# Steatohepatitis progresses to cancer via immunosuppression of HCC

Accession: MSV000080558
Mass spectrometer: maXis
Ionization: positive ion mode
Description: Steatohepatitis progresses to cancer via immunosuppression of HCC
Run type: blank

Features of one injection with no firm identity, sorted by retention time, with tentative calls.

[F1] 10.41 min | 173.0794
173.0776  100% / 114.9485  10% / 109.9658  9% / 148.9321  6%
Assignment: Likely inorganic or metal-containing ion. This scan alone may not settle the call. Confidence 0.61.

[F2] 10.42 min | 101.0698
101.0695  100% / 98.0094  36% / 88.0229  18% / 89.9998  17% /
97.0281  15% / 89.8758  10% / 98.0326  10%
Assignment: Tentative composition C4H9N2O+. This scan alone may not settle the call.

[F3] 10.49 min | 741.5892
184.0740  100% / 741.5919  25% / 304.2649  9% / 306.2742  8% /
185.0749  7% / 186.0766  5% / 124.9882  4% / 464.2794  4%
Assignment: Tentative composition C42H82N2O6P+. Confidence 0.57.
Peak assignments: m/z 304.2649 C20H34NO+; m/z 741.5919 C42H82N2O6P+ precursor

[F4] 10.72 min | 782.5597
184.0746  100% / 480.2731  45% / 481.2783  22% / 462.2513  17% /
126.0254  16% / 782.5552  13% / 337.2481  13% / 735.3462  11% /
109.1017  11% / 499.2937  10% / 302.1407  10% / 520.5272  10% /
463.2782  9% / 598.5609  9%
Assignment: Tentative composition C42H82NNaO8P+. This scan alone may not settle the call. Confidence 0.77.
Peak assignments: m/z 109.1017 C8H13+

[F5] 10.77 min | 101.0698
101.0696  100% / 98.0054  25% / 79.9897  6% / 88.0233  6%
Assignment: Tentative composition C4H9N2O+. This scan alone may not settle the call.

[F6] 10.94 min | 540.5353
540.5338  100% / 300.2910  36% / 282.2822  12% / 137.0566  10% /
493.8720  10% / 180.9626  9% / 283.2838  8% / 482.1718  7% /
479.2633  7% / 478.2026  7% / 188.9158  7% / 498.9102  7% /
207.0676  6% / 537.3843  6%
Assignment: Tentative composition C34H70NO3+.

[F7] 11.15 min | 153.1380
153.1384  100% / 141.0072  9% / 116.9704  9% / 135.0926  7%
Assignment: Tentative composition C9H17N2+. This scan alone may not settle the call.

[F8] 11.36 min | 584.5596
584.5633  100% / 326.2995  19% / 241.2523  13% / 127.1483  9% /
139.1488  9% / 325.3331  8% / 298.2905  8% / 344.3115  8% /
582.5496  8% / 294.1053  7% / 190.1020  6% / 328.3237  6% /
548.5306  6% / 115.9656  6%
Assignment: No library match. Tentative formulas, best first: C36H74NO4+ (55% of fragment height). Small ions: 139.1488 C10H19+, 127.1483 C9H19+.

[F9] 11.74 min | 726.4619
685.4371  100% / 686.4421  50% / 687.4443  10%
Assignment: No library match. Tentative formulas, best first: C35H68NO14+ (69% of fragment height).

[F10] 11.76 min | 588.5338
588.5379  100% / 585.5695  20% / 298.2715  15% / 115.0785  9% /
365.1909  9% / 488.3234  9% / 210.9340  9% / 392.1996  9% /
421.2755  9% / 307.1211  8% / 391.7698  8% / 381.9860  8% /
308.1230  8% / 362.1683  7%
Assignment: Tentative composition C36H71NNaO3+. This ion alone may not settle the call.

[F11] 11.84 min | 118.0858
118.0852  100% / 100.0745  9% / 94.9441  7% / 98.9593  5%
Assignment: Composition C5H12NO2+; not identified further.

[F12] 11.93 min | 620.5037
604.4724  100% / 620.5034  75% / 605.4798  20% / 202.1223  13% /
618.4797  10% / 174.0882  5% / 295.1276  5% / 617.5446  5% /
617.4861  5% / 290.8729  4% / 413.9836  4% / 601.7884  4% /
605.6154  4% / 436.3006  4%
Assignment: Tentative composition C38H67O6+. The selected precursor is its M+1 isotope peak. Confidence 0.61.

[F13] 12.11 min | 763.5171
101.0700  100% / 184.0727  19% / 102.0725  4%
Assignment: Tentative composition C42H77NaO8P+. This ion alone may not settle the call. Some main peaks are unassigned, so the spectrum may be mixed.

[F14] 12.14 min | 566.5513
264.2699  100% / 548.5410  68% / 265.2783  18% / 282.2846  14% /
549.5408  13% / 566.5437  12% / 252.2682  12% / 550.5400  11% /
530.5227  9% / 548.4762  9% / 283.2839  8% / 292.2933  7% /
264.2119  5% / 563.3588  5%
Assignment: C36H72NO3+; most likely C36H71NO3 as [M+H]+. No structure assigned. This scan alone may not settle the call. Confidence 0.91.
Peak assignments: m/z 252.2682 C17H34N+; m/z 264.2699 C18H34N+; m/z 548.5410 C36H70NO2+ loss of H2O; m/z 566.5437 C36H72NO3+ precursor

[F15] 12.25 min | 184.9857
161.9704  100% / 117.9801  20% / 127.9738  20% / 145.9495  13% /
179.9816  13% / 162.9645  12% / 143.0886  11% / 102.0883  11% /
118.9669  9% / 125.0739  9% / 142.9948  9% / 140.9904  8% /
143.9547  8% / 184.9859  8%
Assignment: Likely inorganic or metal-containing ion. Confidence 0.80.

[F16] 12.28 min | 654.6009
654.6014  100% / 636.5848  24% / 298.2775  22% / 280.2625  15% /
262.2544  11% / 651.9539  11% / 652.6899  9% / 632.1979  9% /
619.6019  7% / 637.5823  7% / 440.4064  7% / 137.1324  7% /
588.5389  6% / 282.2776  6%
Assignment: Tentative composition C40H80NO5+.

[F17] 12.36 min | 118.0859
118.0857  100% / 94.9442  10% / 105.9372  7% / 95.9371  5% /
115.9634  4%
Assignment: Tentative composition C5H12NO2+. This scan alone may not settle the call.

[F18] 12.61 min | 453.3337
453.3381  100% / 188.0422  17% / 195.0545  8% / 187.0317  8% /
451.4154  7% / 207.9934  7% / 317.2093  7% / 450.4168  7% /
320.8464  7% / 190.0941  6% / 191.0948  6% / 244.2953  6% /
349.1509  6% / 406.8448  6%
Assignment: Tentative composition C30H45O3+. This scan alone may not settle the call.

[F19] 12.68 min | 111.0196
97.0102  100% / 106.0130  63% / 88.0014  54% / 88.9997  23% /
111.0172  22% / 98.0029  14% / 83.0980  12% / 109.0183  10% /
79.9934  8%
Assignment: Tentative composition C2H8O3P+. This scan alone may not settle the call. Some main peaks are unassigned, so the spectrum may be mixed.

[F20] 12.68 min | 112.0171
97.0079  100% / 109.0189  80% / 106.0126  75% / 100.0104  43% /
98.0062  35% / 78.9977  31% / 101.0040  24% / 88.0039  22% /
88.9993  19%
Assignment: Tentative composition CH7NO3P+. This scan alone may not settle the call. Some main peaks are unassigned, so the spectrum may be mixed.

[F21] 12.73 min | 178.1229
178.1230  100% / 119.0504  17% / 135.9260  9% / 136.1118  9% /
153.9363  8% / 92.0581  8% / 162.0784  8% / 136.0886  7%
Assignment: Tentative composition C11H16NO+. This scan alone may not settle the call.

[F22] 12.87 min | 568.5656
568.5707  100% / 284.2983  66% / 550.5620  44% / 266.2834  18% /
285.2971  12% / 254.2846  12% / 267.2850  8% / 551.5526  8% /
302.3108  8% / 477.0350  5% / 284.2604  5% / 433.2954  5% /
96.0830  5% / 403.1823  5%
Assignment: Composition C36H74NO3+; not identified further.

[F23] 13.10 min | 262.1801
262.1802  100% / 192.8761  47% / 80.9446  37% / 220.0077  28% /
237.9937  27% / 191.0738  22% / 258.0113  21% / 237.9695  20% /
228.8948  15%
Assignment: Tentative composition C16H24NO2+. This scan alone may not settle the call.

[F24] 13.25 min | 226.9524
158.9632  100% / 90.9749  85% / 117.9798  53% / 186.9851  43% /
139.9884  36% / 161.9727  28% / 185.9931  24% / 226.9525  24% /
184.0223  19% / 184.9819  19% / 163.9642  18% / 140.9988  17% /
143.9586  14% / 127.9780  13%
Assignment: Likely inorganic or metal-containing ion. This scan alone may not settle the call. Confidence 0.78.

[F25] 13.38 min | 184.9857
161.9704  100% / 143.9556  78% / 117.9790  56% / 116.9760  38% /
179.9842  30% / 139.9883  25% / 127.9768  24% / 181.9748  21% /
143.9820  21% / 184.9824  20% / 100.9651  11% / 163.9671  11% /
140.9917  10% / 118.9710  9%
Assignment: Likely inorganic or metal-containing ion. Confidence 0.80.

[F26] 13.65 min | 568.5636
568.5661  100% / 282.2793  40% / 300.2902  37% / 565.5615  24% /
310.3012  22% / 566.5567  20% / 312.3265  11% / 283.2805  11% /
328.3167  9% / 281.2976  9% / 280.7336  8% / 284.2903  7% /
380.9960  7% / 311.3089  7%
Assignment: Tentative composition C36H74NO3+. This scan alone may not settle the call.

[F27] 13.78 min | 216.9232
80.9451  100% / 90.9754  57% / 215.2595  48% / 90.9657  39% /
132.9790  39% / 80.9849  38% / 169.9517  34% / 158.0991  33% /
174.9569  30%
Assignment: Likely salt cluster ion: C2O2ClF3Na3+. This scan alone may not settle the call. Confidence 0.95.

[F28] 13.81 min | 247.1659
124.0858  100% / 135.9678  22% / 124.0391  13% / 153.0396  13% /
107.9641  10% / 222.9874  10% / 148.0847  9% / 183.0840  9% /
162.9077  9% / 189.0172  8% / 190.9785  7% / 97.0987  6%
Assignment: Tentative composition C11H23N2O4+. Some main peaks are unassigned, so the spectrum may be mixed.

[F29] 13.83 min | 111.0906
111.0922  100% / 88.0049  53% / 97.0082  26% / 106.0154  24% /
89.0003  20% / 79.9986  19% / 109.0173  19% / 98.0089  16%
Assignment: Tentative composition C6H11N2+. This scan alone may not settle the call.
